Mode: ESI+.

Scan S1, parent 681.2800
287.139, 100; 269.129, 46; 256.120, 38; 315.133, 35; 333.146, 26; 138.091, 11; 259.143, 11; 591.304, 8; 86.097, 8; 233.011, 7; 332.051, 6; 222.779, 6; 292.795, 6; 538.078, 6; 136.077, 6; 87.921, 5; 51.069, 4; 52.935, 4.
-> Fragments with one fitting formula: 136.077 C8H10NO+, 86.097 C5H12N+. Ranked ion formulas (unconfirmed): C39H41N2O9+ 0.08. It comes off at 113 s.

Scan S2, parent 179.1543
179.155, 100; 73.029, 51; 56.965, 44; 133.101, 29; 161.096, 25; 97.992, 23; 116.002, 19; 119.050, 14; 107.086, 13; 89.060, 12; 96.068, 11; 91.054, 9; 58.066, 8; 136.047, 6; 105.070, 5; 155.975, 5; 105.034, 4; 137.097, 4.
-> Ion formula probably C11H19N2+. May be an in-source fragment. It comes off at 131 s.

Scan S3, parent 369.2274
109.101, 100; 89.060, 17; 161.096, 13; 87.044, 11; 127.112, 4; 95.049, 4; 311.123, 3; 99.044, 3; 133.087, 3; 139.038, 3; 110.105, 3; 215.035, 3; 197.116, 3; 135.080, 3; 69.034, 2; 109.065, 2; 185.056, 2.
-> Ion formula probably C20H33O6+. It comes off at 132 s.
Fragment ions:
  161.096 = C11H13O+
  127.112 = C8H15O+
  109.101 = C8H13+
  89.060 = C4H9O2+
  87.044 = C4H7O2+
Chance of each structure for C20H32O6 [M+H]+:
  0.34 C=C(C)C(=O)OC(C)OCC1CCC(COC(C)OC(=O)C(=C)C)CC1
  0.66 none of these

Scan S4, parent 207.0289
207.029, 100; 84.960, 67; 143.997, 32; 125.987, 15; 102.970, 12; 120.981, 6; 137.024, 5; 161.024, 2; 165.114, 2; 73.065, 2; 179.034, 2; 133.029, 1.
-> Reads as calcium adduct ion (CaC4H11N2O5+). It comes off at 132 s.

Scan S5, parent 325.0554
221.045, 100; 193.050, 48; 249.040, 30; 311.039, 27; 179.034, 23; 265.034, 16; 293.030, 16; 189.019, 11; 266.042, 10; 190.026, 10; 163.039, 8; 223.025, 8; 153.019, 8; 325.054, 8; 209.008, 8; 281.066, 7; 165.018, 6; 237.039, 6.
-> Ion C14H13O9+, likely [M+H]+ of C14H12O9; structure open. It comes off at 140 s.
Fragment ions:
  325.054 = C14H13O9+ precursor
  311.039 = C13H11O9+
  293.030 = C13H9O8+
  281.066 = C13H13O7+
  266.042 = C12H10O7+•
  265.034 = C12H9O7+
  249.040 = C12H9O6+
  237.039 = C11H9O6+
  223.025 = C10H7O6+
  221.045 = C11H9O5+
  209.008 = C9H5O6+
  193.050 = C10H9O4+
  190.026 = C10H6O4+•
  179.034 = C9H7O4+
  165.018 = C8H5O4+
  163.039 = C9H7O3+
  153.019 = C7H5O4+

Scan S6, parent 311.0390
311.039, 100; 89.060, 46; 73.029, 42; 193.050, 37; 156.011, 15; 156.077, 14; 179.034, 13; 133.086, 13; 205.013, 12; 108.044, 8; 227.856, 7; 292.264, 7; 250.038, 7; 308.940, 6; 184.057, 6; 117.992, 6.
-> The ion is C13H11O9+. This scan alone may not settle the call. It comes off at 150 s.

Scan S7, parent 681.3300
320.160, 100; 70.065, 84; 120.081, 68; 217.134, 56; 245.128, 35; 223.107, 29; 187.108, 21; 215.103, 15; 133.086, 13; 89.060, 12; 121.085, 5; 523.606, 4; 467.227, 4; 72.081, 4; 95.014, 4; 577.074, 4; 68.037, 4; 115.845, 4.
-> Fragments with one fitting formula: 120.081 C8H10N+, 89.060 C4H9O2+, 70.065 C4H8N+. Possible markers: 120.081 (phenylalanine immonium), 70.065 (proline immonium). It comes off at 153 s.

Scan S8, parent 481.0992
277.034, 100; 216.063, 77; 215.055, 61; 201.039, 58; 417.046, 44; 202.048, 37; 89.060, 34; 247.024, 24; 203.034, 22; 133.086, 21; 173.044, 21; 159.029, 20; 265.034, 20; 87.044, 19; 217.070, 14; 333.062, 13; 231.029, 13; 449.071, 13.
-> Ion formula probably C21H21O13+. This scan alone may not settle the call. It comes off at 161 s.
Fragment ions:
  449.071 = C20H17O12+
  417.046 = C19H13O11+
  333.062 = C16H13O8+
  277.034 = C13H9O7+
  265.034 = C12H9O7+
  247.024 = C12H7O6+
  231.029 = C12H7O5+
  217.070 = C9H13O6+
  216.063 = C9H12O6+•
  215.055 = C9H11O6+
  203.034 = C11H7O4+
  202.048 = C8H10O6+•
  201.039 = C8H9O6+
  173.044 = C7H9O5+
  159.029 = C6H7O5+
  133.086 = C6H13O3+
  89.060 = C4H9O2+
  87.044 = C4H7O2+

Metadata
Source given for the study: environmental samples
Acquired on: Q Exactive
Preparation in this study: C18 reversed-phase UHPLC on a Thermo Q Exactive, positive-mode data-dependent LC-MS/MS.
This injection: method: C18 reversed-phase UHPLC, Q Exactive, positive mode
Study: EMP 500 Metabolomics
